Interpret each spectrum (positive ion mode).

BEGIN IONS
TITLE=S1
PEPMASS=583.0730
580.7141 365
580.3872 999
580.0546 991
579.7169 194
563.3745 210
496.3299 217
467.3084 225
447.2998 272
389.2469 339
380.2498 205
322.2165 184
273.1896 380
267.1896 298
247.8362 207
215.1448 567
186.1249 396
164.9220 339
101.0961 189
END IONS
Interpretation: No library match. No formula scored well. Low-mass fragments fit 101.0961 C6H13O+. Retention time: 551 s.

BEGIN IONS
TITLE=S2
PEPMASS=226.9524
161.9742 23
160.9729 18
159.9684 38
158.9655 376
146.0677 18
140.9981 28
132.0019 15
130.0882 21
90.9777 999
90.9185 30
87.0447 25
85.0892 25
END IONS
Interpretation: Probably not a sample metabolite as such: salt cluster ion, C3HO4F3Na3+. (p = 0.97). Retention time: 568 s.

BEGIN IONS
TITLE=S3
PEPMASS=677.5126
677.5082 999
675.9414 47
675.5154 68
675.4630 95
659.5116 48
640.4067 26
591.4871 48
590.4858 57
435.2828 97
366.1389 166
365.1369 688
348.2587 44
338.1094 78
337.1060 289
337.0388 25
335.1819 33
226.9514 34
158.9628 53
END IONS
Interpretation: Best ion formula, uncertain: C42H70NaO5+. Another ion of the same compound would help confirm this. Retention time: 561 s.

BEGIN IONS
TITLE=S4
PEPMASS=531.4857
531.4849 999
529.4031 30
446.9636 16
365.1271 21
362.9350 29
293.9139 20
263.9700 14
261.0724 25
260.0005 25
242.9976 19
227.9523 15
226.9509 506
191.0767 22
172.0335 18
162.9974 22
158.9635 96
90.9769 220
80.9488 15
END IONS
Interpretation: The ion is C32H64N2NaO2+. Another ion of the same compound would help confirm this. Retention time: 581 s.

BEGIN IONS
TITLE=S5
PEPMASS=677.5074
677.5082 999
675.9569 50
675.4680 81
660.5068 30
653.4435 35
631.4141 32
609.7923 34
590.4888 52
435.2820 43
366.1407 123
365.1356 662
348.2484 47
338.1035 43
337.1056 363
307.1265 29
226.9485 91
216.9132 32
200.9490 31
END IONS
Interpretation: Peaks explained: 435.2820 C22H40N2NaO5+, 348.2484 C19H35NNaO3+, 307.1265 C13H20N2NaO5+. Best ion formula, uncertain: C37H70N2NaO7+. Retention time: 562 s.

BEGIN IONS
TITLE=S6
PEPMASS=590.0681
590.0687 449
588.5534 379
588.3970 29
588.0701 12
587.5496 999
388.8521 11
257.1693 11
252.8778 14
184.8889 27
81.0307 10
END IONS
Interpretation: Likely inorganic or metal-containing ion. A better scan would help confirm this. (p = 0.78). Retention time: 543 s.

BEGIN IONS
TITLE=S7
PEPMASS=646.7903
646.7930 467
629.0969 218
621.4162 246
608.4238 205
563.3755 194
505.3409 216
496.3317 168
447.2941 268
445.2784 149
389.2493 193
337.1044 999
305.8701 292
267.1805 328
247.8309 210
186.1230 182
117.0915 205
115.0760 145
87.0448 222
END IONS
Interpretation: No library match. No formula scored well. Low-mass fragments fit 117.0915 C6H13O2+, 115.0760 C6H11O2+, 87.0448 C4H7O2+. Retention time: 582 s.

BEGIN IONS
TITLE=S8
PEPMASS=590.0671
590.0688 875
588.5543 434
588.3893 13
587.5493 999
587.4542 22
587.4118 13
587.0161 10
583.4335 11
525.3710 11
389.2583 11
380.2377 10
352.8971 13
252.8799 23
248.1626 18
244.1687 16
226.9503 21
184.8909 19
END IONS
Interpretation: Likely inorganic or metal-containing ion. A better scan would help confirm this. (p = 0.78). Retention time: 544 s.

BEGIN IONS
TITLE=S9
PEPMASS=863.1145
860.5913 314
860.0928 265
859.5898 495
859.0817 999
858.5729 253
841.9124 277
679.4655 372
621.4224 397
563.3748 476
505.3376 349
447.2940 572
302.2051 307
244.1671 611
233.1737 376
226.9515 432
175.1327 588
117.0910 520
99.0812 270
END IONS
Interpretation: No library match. No formula scored well. Low-mass fragments fit 117.0910 C6H13O2+, 99.0812 C6H11O+. Retention time: 546 s.

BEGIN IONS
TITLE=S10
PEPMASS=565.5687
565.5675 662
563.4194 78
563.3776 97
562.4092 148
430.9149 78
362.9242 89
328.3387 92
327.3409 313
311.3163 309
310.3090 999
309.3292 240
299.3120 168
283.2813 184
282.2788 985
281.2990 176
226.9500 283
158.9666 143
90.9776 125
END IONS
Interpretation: Likely N-[2-(hexadecanoylamino)ethyl]octadecanamide, CCCCCCCCCCCCCCCCCC(=O)NCCNC(=O)CCCCCCCCCCCCCCC or a close isomer (C36H72N2O2, [M+H]+). A better scan would help confirm this. (p = 0.71). Retention time: 542 s.
Chance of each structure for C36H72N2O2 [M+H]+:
- N-[2-(hexadecanoylamino)ethyl]octadecanamide, CCCCCCCCCCCCCCCCCC(=O)NCCNC(=O)CCCCCCCCCCCCCCC: 71%
- something else: 29%

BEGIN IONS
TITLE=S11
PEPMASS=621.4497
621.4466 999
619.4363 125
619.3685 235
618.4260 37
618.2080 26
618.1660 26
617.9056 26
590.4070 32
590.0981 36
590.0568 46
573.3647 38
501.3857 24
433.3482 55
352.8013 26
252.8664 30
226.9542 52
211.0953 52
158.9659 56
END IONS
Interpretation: Best ion formula, uncertain: C38H62NaO5+. Another ion of the same compound would help confirm this. Retention time: 549 s.

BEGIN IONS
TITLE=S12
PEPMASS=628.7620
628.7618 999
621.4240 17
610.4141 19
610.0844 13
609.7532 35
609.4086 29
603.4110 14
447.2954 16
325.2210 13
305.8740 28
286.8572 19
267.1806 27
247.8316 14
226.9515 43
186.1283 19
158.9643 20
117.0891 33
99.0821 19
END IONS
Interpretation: Likely inorganic or metal-containing ion. A better scan would help confirm this. (p = 0.76). Retention time: 567 s.

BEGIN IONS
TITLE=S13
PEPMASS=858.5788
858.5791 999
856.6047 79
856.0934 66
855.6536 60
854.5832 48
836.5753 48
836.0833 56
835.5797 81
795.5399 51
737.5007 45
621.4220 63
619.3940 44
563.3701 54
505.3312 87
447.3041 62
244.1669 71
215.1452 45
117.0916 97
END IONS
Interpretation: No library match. No formula scored well. Low-mass fragments fit 117.0916 C6H13O2+. Retention time: 549 s.

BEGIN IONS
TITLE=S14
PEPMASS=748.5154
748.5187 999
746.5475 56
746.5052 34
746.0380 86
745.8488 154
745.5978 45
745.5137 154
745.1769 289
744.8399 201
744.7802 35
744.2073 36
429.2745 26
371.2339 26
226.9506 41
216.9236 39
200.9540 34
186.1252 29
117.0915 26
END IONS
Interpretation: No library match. No formula scored well. Low-mass fragments fit 117.0915 C6H13O2+. Retention time: 544 s.

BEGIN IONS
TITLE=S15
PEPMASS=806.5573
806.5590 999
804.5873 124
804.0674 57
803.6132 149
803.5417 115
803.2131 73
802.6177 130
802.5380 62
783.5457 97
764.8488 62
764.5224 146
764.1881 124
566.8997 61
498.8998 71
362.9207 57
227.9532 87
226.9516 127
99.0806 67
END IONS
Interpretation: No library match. No formula scored well. Low-mass fragments fit 99.0806 C6H11O+. Retention time: 565 s.

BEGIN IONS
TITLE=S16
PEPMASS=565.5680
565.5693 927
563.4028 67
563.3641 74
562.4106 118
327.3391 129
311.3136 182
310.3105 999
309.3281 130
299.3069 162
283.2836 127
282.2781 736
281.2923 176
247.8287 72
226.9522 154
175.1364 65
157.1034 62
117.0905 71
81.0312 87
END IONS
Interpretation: Assigned ions: 310.3105 C20H40NO+, 282.2781 C18H36NO+. Best ion formula, uncertain: C36H73N2O2+. (p = 0.60). Retention time: 540 s.
Chance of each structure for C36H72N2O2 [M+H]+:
- N-[2-(hexadecanoylamino)ethyl]octadecanamide, CCCCCCCCCCCCCCCCCC(=O)NCCNC(=O)CCCCCCCCCCCCCCC: 20%
- N-[4-(hexadecanoylamino)butyl]hexadecanamide, CCCCCCCCCCCCCCCC(=O)NCCCCNC(=O)CCCCCCCCCCCCCCC: 6%
- something else: 74%

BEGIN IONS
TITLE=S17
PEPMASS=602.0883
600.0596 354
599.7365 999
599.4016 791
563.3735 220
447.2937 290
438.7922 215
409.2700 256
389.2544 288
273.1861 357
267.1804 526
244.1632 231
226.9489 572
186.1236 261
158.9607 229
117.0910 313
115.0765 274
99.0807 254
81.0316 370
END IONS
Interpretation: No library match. No formula scored well. Low-mass fragments fit 117.0910 C6H13O2+, 99.0807 C6H11O+. Retention time: 558 s.

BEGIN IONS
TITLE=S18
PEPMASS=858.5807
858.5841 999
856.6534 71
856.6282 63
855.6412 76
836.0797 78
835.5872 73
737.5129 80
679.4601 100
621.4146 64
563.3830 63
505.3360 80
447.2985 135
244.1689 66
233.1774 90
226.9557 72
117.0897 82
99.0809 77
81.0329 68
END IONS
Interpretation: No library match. No formula scored well. Low-mass fragments fit 99.0809 C6H11O+. Retention time: 548 s.

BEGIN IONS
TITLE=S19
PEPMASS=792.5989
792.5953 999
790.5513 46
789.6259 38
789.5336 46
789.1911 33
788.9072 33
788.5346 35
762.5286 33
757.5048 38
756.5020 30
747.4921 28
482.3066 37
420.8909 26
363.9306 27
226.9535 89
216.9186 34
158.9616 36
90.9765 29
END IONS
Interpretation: Best ion formula, uncertain: C44H83NNaO9+. Another ion of the same compound would help confirm this. Retention time: 580 s.

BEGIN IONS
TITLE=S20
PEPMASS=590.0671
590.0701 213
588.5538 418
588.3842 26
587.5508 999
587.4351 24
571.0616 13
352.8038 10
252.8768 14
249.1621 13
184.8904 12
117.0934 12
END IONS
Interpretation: Likely inorganic or metal-containing ion. A better scan would help confirm this. (p = 0.78). Retention time: 542 s.

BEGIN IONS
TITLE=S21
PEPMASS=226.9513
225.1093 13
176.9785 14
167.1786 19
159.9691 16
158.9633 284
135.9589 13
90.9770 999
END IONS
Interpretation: Likely inorganic or metal-containing ion. (p = 0.80). Retention time: 582 s.

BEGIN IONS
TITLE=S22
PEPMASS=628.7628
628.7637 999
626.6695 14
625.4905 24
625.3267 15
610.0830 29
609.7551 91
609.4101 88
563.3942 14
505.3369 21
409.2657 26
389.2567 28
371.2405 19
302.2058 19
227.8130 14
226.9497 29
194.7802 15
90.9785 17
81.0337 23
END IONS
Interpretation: Likely inorganic or metal-containing ion. A better scan would help confirm this. (p = 0.77). Retention time: 566 s.

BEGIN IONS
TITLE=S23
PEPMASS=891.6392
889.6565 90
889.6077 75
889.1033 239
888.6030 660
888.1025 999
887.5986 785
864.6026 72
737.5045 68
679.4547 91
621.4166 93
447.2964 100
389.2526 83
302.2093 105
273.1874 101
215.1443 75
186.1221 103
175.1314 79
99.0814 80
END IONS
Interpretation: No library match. No formula scored well. Retention time: 563 s.

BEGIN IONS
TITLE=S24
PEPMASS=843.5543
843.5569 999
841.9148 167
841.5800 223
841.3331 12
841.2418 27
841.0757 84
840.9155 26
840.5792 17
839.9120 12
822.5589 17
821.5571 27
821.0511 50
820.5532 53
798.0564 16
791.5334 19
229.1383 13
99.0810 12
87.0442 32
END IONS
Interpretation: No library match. No formula scored well. Low-mass fragments fit 99.0810 C6H11O+, 87.0442 C4H7O2+. Retention time: 550 s.

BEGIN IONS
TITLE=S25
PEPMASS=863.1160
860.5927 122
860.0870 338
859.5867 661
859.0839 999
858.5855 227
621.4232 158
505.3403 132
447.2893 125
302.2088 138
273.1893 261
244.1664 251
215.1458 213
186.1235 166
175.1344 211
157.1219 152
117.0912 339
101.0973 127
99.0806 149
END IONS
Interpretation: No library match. No formula scored well. Low-mass fragments fit 117.0912 C6H13O2+, 99.0806 C6H11O+. Retention time: 548 s.

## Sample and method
Organism: Homo sapiens
MS platform: maXis
Preparation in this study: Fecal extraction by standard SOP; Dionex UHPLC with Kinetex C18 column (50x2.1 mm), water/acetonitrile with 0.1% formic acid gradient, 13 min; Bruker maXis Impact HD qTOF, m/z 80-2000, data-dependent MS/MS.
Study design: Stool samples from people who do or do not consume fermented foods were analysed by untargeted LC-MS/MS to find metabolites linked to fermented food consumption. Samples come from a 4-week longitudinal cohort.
Material: feces
Dataset: Danone fermentation study
